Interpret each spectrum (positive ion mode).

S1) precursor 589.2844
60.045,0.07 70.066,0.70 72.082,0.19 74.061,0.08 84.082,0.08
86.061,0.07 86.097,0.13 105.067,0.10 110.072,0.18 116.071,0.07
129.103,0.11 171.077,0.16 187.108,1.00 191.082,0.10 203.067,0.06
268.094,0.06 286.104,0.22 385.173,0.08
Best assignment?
Likely formula C24H40N6O11 ([M+H]+, ion C24H41N6O11+). Estimated probability 0.89. Elutes at 1.4 min.
Fragment ions: 60.045 C2H6NO+ | 70.066 C4H8N+ | 72.082 C4H10N+ | 74.061 C3H8NO+ | 84.082 C5H10N+ | 86.061 C4H8NO+ | 86.097 C5H12N+ | 105.067 C3H9N2O2+ | 110.072 C5H8N3+ | 116.071 C5H10NO2+ | 129.103 C6H13N2O+ | 171.077 C7H11N2O3+ | 187.108 C8H15N2O3+ | 191.082 C10H11N2O2+ | 203.067 C7H11N2O5+ | 268.094 C11H14N3O5+ | 286.104 C11H16N3O6+

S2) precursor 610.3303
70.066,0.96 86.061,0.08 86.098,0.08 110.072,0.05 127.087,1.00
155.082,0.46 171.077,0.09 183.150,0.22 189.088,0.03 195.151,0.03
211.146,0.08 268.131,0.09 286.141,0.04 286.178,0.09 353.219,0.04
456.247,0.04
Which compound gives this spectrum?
By mass alone: 171.077 C7H11N2O3+, 155.082 C7H11N2O2+, 127.087 C6H11N2O+. Elutes at 2.2 min.

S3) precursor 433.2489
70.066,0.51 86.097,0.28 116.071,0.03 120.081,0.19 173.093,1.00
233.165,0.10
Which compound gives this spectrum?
By mass alone: 173.093 C7H13N2O3+, 120.081 C8H10N+, 86.097 C5H12N+. Commonly read as 120.081 (phenylalanine immonium), 86.097 (leucine or isoleucine immonium), though other structures fit. Elutes at 3.8 min.

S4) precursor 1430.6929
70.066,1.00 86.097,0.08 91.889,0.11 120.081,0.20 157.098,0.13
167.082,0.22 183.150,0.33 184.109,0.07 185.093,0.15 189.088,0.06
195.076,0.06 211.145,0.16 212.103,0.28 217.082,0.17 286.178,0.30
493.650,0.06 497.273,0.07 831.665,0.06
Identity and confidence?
By mass alone: 167.082 C8H11N2O2+, 157.098 C7H13N2O2+, 120.081 C8H10N+, 86.097 C5H12N+. Commonly read as 120.081 (phenylalanine immonium), though other structures fit. Elutes at 6.0 min.

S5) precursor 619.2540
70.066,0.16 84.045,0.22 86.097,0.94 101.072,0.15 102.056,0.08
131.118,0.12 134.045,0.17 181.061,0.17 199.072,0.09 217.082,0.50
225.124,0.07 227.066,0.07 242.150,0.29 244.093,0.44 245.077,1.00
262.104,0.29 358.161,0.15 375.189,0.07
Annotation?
By mass alone: 131.118 C6H15N2O+, 102.056 C4H8NO2+, 101.072 C4H9N2O+, 86.097 C5H12N+, 84.045 C4H6NO+. Commonly read as 86.097 (leucine or isoleucine immonium), 84.045 (glutamate or glutamine fragment), though other structures fit. Elutes at 1.5 min.

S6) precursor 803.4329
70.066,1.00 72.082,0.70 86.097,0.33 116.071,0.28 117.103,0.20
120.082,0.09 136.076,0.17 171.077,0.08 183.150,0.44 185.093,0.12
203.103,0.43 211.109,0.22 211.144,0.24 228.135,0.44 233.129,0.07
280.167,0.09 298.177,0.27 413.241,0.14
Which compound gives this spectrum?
By mass alone: 171.077 C7H11N2O3+, 136.076 C8H10NO+, 120.082 C8H10N+, 117.103 C5H13N2O+, 116.071 C5H10NO2+, 86.097 C5H12N+. Commonly read as 136.076 (tyrosine immonium), 86.097 (leucine or isoleucine immonium), though other structures fit. Elutes at 4.7 min.

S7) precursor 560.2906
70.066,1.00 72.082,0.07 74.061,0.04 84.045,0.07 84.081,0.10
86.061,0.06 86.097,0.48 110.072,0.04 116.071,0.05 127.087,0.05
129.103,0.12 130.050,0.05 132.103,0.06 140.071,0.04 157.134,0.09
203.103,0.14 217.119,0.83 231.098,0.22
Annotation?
By mass alone: 157.134 C8H17N2O+, 132.103 C6H14NO2+, 130.050 C5H8NO3+, 129.103 C6H13N2O+, 127.087 C6H11N2O+, 86.097 C5H12N+, 86.061 C4H8NO+, 84.081 C5H10N+, 84.045 C4H6NO+. Commonly read as 86.097 (leucine or isoleucine immonium), though other structures fit. Elutes at 3.3 min.

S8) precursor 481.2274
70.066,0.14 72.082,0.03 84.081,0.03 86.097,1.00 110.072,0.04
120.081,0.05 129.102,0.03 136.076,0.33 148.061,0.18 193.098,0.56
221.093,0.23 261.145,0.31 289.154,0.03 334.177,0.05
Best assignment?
By mass alone: 136.076 C8H10NO+, 86.097 C5H12N+. Commonly read as 136.076 (tyrosine immonium), 86.097 (leucine or isoleucine immonium), though other structures fit. Elutes at 3.3 min.

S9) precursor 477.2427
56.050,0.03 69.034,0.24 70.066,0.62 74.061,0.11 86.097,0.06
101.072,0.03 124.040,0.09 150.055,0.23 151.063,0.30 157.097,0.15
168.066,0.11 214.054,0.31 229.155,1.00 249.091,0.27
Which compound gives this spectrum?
By mass alone: 168.066 C8H10NO3+, 157.097 C7H13N2O2+, 124.040 C6H6NO2+, 86.097 C5H12N+, 74.061 C3H8NO+. Elutes at 1.7 min.

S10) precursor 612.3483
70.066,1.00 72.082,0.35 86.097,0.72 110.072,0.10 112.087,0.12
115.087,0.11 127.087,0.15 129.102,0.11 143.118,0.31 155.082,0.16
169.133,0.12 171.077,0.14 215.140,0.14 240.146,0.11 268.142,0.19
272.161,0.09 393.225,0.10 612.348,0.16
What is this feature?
Likely formula C26H45N9O8 ([M+H]+, ion C26H46N9O8+). Estimated probability 0.76. Elutes at 3.4 min.
Fragment ions: 70.066 C4H8N+ | 72.082 C4H10N+ | 86.097 C5H12N+ | 110.072 C5H8N3+ | 112.087 C5H10N3+ | 115.087 C5H11N2O+ | 127.087 C6H11N2O+ | 129.102 C6H13N2O+ | 143.118 C7H15N2O+ | 155.082 C7H11N2O2+ | 169.133 C9H17N2O+ | 171.077 C7H11N2O3+ | 215.140 C10H19N2O3+ | 240.146 C10H18N5O2+ | 268.142 C11H18N5O3+ | 272.161 C12H22N3O4+ | 612.348 precursor

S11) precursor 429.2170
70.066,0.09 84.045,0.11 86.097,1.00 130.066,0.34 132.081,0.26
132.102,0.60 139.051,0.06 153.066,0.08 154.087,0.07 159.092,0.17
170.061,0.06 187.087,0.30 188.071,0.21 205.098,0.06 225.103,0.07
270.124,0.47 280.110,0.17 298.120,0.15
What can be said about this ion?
By mass alone: 159.092 C10H11N2+, 154.087 C8H12NO2+, 153.066 C7H9N2O2+, 139.051 C6H7N2O2+, 132.102 C6H14NO2+, 132.081 C9H10N+, 130.066 C9H8N+, 86.097 C5H12N+, 84.045 C4H6NO+. Commonly read as 159.092 (tryptophan immonium), 130.066 (indole methylene), 86.097 (leucine or isoleucine immonium), though other structures fit. Elutes at 6.8 min.

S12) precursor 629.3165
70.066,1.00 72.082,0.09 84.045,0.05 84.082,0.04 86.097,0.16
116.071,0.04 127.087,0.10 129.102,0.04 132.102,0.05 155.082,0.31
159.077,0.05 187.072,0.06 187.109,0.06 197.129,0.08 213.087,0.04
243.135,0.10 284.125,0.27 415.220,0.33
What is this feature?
Likely formula C27H44N6O11 ([M+H]+, ion C27H45N6O11+). Estimated probability 0.77. Elutes at 4.5 min.
Fragment ions: 70.066 C4H8N+ | 72.082 C4H10N+ | 84.045 C4H6NO+ | 84.082 C5H10N+ | 86.097 C5H12N+ | 116.071 C5H10NO2+ | 127.087 C6H11N2O+ | 129.102 C6H13N2O+ | 132.102 C6H14NO2+ | 155.082 C7H11N2O2+ | 159.077 C6H11N2O3+ | 187.072 C7H11N2O4+ | 187.109 C8H15N2O3+ | 197.129 C10H17N2O2+ | 213.087 C9H13N2O4+ | 243.135 C11H19N2O4+ | 284.125 C12H18N3O5+

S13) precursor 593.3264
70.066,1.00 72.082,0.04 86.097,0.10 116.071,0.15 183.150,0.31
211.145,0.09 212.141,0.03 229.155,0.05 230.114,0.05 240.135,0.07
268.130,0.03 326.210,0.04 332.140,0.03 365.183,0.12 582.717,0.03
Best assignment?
By mass alone: 116.071 C5H10NO2+, 86.097 C5H12N+. Elutes at 6.4 min.

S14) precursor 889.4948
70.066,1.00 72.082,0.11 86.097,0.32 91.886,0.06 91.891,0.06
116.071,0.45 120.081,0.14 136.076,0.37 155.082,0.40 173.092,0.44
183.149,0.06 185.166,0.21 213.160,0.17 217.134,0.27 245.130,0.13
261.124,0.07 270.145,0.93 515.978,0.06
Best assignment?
By mass alone: 173.092 C7H13N2O3+, 155.082 C7H11N2O2+, 136.076 C8H10NO+, 120.081 C8H10N+, 116.071 C5H10NO2+, 86.097 C5H12N+. Commonly read as 136.076 (tyrosine immonium), 86.097 (leucine or isoleucine immonium), though other structures fit. Elutes at 6.0 min.

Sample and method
Organism or sample type: Bacteroides vulgatus
Instrument: Q Exactive
Sample metadata: strain: ATCC 8482; extract: methanol-water 1:1; method: C18 reverse phase, positive ESI, Q Exactive; time: 18 h; treatment: chemical mixture added
Dataset: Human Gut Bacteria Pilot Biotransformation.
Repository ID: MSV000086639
